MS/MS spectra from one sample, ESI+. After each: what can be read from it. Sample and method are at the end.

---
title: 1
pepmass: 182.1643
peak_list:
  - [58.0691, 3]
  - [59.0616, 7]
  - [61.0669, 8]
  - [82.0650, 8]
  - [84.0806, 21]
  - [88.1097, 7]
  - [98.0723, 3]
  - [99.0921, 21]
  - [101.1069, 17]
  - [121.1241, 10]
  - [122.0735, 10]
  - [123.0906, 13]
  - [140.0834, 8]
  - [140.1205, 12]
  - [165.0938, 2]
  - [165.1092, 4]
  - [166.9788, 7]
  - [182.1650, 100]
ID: Tentative composition C10H20N3+. A better scan would help confirm this. RT 18.2 min.

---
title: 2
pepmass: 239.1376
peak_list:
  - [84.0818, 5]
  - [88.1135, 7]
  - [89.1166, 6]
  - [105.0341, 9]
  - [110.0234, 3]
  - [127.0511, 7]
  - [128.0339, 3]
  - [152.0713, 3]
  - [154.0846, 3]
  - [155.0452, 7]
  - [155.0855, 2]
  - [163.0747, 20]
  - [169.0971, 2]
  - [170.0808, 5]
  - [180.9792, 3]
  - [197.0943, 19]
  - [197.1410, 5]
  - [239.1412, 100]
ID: Fragments with one fitting formula: 155.0452 C6H7N2O3+, 128.0339 C5H6NO3+, 110.0234 C5H4NO2+, 84.0818 C5H10N+. RT 17.9 min.

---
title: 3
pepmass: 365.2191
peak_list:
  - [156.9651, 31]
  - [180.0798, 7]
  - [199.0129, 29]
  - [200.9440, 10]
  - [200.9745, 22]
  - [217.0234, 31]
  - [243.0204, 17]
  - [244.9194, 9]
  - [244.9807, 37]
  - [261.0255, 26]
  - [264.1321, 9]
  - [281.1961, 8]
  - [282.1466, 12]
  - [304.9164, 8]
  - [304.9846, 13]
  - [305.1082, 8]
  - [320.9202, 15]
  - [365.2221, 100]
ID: Unknown. RT 18.7 min.

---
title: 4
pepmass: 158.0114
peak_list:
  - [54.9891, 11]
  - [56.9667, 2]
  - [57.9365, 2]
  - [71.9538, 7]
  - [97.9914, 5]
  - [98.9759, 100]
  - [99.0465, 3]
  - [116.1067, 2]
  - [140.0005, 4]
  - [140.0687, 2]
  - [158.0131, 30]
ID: Reads as inorganic or metal-containing ion. RT 19.3 min.

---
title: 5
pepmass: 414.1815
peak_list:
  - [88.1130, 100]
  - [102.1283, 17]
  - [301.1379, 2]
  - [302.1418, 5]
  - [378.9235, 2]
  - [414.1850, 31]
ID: Fragments with one fitting formula: 102.1283 C6H16N+, 88.1130 C5H14N+. Formula candidates: C25H24N3O3+, score 0.58. Top candidate: [M+H]+ of C25H23N3O3. RT 17.8 min.

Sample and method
Organism: Rattus norvegicus
Sample: strain: low responder to training (LRT); time: 106 week of age; treatment: untrained control; method: RP LC-QTOF; material: plasma; sex: Female
Data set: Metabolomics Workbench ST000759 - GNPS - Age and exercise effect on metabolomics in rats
